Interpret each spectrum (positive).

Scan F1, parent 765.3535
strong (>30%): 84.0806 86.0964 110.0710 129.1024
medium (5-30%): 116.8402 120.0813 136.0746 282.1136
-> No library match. Formula: undetermined. Low-mass fragments fit 129.1024 C6H13N2O+, 110.0710 C5H8N3+, 86.0964 C5H12N+, 84.0806 C5H10N+. Possible markers: 110.0710 (histidine immonium), 86.0964 (leucine or isoleucine immonium), 84.0806 (lysine or pipecolate immonium). The spectrum may be mixed. tR 15.7 min. Collision energy 50.

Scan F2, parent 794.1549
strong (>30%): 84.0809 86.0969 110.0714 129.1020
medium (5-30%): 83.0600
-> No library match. Formula: undetermined. Low-mass fragments fit 129.1020 C6H13N2O+, 110.0714 C5H8N3+, 84.0809 C5H10N+, 83.0600 C4H7N2+. Possible markers: 110.0714 (histidine immonium), 84.0809 (lysine or pipecolate immonium). tR 16.4 min. Collision energy 50.

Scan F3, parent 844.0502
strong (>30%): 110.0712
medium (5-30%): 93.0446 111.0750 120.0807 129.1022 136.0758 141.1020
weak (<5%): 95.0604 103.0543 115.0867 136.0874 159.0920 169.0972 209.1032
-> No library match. Formula: undetermined. Low-mass fragments fit 141.1020 C7H13N2O+, 136.0758 C8H10NO+, 129.1022 C6H13N2O+, 120.0807 C8H10N+, 110.0712 C5H8N3+, 93.0446 C5H5N2+. Possible markers: 120.0807 (phenylalanine immonium), 110.0712 (histidine immonium). The spectrum may be mixed. tR 16.5 min. Collision energy 50.

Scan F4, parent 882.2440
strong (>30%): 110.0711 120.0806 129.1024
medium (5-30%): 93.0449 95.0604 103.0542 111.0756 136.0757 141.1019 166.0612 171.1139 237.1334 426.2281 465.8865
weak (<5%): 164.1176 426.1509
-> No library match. Formula: undetermined. Low-mass fragments fit 141.1019 C7H13N2O+, 136.0757 C8H10NO+, 129.1024 C6H13N2O+, 120.0806 C8H10N+, 110.0711 C5H8N3+, 103.0542 C8H7+, 95.0604 C5H7N2+, 93.0449 C5H5N2+. Possible markers: 120.0806 (phenylalanine immonium), 110.0711 (histidine immonium). The spectrum may be mixed. tR 16.2 min. Collision energy 50.

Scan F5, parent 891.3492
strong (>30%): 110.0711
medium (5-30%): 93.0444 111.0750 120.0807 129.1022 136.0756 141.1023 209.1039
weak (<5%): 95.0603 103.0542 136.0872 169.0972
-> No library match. Formula: undetermined. Low-mass fragments fit 141.1023 C7H13N2O+, 136.0756 C8H10NO+, 129.1022 C6H13N2O+, 120.0807 C8H10N+, 110.0711 C5H8N3+, 93.0444 C5H5N2+. Possible markers: 120.0807 (phenylalanine immonium), 110.0711 (histidine immonium). The spectrum may be mixed. tR 16.7 min. Collision energy 50.

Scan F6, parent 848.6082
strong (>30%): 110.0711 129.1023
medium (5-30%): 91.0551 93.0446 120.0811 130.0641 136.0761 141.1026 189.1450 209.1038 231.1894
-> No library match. Formula: undetermined. Low-mass fragments fit 141.1026 C7H13N2O+, 129.1023 C6H13N2O+, 120.0811 C8H10N+, 110.0711 C5H8N3+, 93.0446 C5H5N2+. Possible markers: 120.0811 (phenylalanine immonium), 110.0711 (histidine immonium). tR 16.0 min. Collision energy 50.

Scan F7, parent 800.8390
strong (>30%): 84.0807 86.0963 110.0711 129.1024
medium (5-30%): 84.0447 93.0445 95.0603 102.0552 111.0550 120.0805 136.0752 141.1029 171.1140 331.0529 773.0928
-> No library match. Formula: undetermined. Low-mass fragments fit 136.0752 C8H10NO+, 129.1024 C6H13N2O+, 120.0805 C8H10N+, 111.0550 C5H7N2O+, 110.0711 C5H8N3+, 102.0552 C4H8NO2+, 95.0603 C5H7N2+, 93.0445 C5H5N2+, 86.0963 C5H12N+, 84.0807 C5H10N+, 84.0447 C4H6NO+. Possible markers: 120.0805 (phenylalanine immonium), 110.0711 (histidine immonium), 86.0963 (leucine or isoleucine immonium). tR 16.3 min. Collision energy 50.

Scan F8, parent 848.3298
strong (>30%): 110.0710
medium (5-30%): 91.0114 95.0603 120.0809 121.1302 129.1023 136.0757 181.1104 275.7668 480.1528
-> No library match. Formula: undetermined. Low-mass fragments fit 136.0757 C8H10NO+, 129.1023 C6H13N2O+, 120.0809 C8H10N+, 110.0710 C5H8N3+, 95.0603 C5H7N2+. Possible markers: 120.0809 (phenylalanine immonium), 110.0710 (histidine immonium). The spectrum may be mixed. tR 15.7 min. Collision energy 50.

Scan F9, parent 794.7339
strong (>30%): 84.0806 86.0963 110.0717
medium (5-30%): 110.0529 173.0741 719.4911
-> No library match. Formula: undetermined. Low-mass fragments fit 86.0963 C5H12N+, 84.0806 C5H10N+. Possible markers: 86.0963 (leucine or isoleucine immonium), 84.0806 (lysine or pipecolate immonium). The spectrum may be mixed. tR 16.0 min. Collision energy 50.

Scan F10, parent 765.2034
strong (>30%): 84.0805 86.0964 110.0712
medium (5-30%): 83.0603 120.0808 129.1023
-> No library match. Formula: undetermined. Low-mass fragments fit 129.1023 C6H13N2O+, 120.0808 C8H10N+, 110.0712 C5H8N3+, 86.0964 C5H12N+, 84.0805 C5H10N+, 83.0603 C4H7N2+. Possible markers: 120.0808 (phenylalanine immonium), 110.0712 (histidine immonium), 86.0964 (leucine or isoleucine immonium). The spectrum may be mixed. tR 16.3 min. Collision energy 50.

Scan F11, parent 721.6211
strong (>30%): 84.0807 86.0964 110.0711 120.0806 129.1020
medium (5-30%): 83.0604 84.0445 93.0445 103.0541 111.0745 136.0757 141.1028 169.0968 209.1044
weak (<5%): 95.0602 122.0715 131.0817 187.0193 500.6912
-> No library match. Formula: undetermined. Low-mass fragments fit 169.0968 C8H13N2O2+, 136.0757 C8H10NO+, 129.1020 C6H13N2O+, 120.0806 C8H10N+, 110.0711 C5H8N3+, 103.0541 C8H7+, 93.0445 C5H5N2+, 86.0964 C5H12N+, 84.0807 C5H10N+, 84.0445 C4H6NO+, 83.0604 C4H7N2+. Possible markers: 120.0806 (phenylalanine immonium), 110.0711 (histidine immonium), 86.0964 (leucine or isoleucine immonium). tR 16.2 min. Collision energy 50.

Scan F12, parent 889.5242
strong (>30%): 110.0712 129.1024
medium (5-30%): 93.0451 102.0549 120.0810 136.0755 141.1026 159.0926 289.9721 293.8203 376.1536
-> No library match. Formula: undetermined. Low-mass fragments fit 141.1026 C7H13N2O+, 136.0755 C8H10NO+, 129.1024 C6H13N2O+, 120.0810 C8H10N+, 110.0712 C5H8N3+, 102.0549 C4H8NO2+, 93.0451 C5H5N2+. Possible markers: 120.0810 (phenylalanine immonium), 110.0712 (histidine immonium). The spectrum may be mixed. tR 16.1 min. Collision energy 50.

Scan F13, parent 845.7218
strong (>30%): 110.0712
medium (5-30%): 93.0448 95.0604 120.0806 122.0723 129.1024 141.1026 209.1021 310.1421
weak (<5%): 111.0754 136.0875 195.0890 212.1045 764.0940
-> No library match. Formula: undetermined. Low-mass fragments fit 129.1024 C6H13N2O+, 120.0806 C8H10N+, 110.0712 C5H8N3+, 95.0604 C5H7N2+, 93.0448 C5H5N2+. Possible markers: 120.0806 (phenylalanine immonium), 110.0712 (histidine immonium). tR 15.7 min. Collision energy 50.

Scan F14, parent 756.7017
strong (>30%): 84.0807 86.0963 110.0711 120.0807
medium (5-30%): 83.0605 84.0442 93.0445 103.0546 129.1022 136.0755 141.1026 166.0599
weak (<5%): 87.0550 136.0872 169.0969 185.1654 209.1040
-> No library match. Formula: undetermined. Low-mass fragments fit 136.0755 C8H10NO+, 129.1022 C6H13N2O+, 120.0807 C8H10N+, 110.0711 C5H8N3+, 103.0546 C8H7+, 93.0445 C5H5N2+, 86.0963 C5H12N+, 84.0807 C5H10N+, 84.0442 C4H6NO+, 83.0605 C4H7N2+. Possible markers: 120.0807 (phenylalanine immonium), 110.0711 (histidine immonium), 86.0963 (leucine or isoleucine immonium). The spectrum may be mixed. tR 16.2 min. Collision energy 50.

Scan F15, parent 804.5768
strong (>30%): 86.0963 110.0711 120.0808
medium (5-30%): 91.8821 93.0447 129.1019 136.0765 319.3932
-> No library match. Formula: undetermined. Low-mass fragments fit 129.1019 C6H13N2O+, 120.0808 C8H10N+, 110.0711 C5H8N3+, 93.0447 C5H5N2+, 86.0963 C5H12N+. Possible markers: 120.0808 (phenylalanine immonium), 110.0711 (histidine immonium), 86.0963 (leucine or isoleucine immonium). The spectrum may be mixed. tR 15.7 min. Collision energy 50.

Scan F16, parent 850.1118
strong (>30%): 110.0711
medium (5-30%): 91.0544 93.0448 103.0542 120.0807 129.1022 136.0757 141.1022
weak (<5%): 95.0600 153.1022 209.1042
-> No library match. Formula: undetermined. Low-mass fragments fit 141.1022 C7H13N2O+, 136.0757 C8H10NO+, 129.1022 C6H13N2O+, 120.0807 C8H10N+, 110.0711 C5H8N3+, 103.0542 C8H7+, 93.0448 C5H5N2+, 91.0544 C7H7+. Possible markers: 120.0807 (phenylalanine immonium), 110.0711 (histidine immonium). tR 16.0 min. Collision energy 50.

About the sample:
Source: Homo sapiens (uninfected)
MS platform: Thermo Orbitrap Exploris 240
Material: red blood cells
Health: uninfected
Time: 12 h
Dose: 41 µM
Sample metadata: chromatography: HILIC; Atlantis Premier BEH Z-HILIC (100 x 2.1mm, 1.7um)
Dataset: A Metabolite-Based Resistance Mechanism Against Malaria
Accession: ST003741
